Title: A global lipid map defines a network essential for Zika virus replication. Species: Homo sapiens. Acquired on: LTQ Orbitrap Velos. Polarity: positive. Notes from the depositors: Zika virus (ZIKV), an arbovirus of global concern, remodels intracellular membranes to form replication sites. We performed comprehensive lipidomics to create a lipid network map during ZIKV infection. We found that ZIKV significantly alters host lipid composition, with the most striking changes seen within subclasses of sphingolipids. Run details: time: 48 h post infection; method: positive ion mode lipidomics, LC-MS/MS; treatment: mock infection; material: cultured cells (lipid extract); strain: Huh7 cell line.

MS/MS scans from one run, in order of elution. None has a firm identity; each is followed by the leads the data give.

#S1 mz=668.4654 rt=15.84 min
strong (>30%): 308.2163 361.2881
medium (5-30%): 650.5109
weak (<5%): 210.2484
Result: The ion is C37H67NO7P+. A better scan would help confirm this.

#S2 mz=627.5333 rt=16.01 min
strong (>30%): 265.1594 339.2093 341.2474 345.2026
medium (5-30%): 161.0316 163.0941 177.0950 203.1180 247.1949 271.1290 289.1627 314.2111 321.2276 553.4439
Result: The ion is C41H71O4+. A better scan would help confirm this.

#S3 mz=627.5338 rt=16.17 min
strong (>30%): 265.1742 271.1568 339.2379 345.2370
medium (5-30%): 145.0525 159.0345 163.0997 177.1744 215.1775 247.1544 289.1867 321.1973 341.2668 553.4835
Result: The ion is C41H71O4+. A better scan would help confirm this. Much of the strong signal is not assigned to this ion.

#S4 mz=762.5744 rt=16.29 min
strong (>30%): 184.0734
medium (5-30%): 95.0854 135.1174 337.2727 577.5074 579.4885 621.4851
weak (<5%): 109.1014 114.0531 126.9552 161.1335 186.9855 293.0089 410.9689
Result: Low-mass fragments fit 135.1174 C10H15+, 95.0854 C7H11+. No confident formula. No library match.

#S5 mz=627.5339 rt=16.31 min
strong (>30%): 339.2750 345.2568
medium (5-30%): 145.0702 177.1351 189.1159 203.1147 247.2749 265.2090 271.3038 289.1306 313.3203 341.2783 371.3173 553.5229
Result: The ion is C41H71O4+. A better scan would help confirm this. Much of the strong signal is not assigned to this ion.

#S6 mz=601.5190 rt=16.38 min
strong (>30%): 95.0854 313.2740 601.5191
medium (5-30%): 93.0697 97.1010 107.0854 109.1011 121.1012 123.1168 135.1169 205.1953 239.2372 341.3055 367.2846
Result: Tentative composition C39H69O4+.

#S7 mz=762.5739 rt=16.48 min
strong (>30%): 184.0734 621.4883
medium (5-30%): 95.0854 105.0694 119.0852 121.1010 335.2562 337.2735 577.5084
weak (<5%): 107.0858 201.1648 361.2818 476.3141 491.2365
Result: Low-mass fragments fit 121.1010 C9H13+, 119.0852 C9H11+, 105.0694 C8H9+, 95.0854 C7H11+. No confident formula. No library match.

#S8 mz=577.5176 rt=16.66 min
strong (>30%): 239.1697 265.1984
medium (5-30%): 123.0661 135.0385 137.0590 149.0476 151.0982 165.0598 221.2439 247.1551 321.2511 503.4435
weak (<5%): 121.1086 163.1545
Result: The ion is C37H69O4+. A better scan would help confirm this. Much of the strong signal is not assigned to this ion.

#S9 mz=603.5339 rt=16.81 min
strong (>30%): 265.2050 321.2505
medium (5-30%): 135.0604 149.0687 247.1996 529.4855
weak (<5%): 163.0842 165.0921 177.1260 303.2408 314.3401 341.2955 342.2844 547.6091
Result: The ion is C39H71O4+. A better scan would help confirm this. Much of the strong signal is not assigned to this ion.

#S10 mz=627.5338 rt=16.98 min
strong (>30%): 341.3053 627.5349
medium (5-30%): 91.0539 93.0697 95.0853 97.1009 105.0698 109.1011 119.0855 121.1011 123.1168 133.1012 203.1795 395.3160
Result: Tentative composition C41H71O4+.

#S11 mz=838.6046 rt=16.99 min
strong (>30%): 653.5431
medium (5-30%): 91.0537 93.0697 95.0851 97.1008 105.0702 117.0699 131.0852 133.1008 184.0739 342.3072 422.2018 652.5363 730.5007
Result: Low-mass fragments fit 133.1008 C10H13+, 131.0852 C10H11+, 117.0699 C9H9+, 105.0702 C8H9+, 97.1008 C7H13+, 95.0851 C7H11+, 93.0697 C7H9+, 91.0537 C7H7+. No confident formula. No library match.

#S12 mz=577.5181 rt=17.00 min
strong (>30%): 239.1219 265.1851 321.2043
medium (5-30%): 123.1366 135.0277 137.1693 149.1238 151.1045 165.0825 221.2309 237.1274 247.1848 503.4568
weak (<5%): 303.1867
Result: The ion is C37H69O4+. A better scan would help confirm this.

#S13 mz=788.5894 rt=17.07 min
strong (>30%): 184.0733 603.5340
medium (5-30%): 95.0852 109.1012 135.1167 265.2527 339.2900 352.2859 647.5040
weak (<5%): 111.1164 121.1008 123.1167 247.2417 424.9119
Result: Low-mass fragments fit 135.1167 C10H15+, 109.1012 C8H13+, 95.0852 C7H11+. No confident formula. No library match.

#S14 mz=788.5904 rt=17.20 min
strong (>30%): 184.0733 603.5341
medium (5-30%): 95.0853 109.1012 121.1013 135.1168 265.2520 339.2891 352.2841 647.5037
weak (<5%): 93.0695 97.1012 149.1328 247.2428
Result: Low-mass fragments fit 135.1168 C10H15+, 121.1013 C9H13+, 109.1012 C8H13+, 95.0853 C7H11+. No confident formula. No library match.

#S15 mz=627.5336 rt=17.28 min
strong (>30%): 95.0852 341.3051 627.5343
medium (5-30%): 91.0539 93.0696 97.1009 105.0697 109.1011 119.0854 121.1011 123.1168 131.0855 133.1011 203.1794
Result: Tentative composition C41H71O4+.
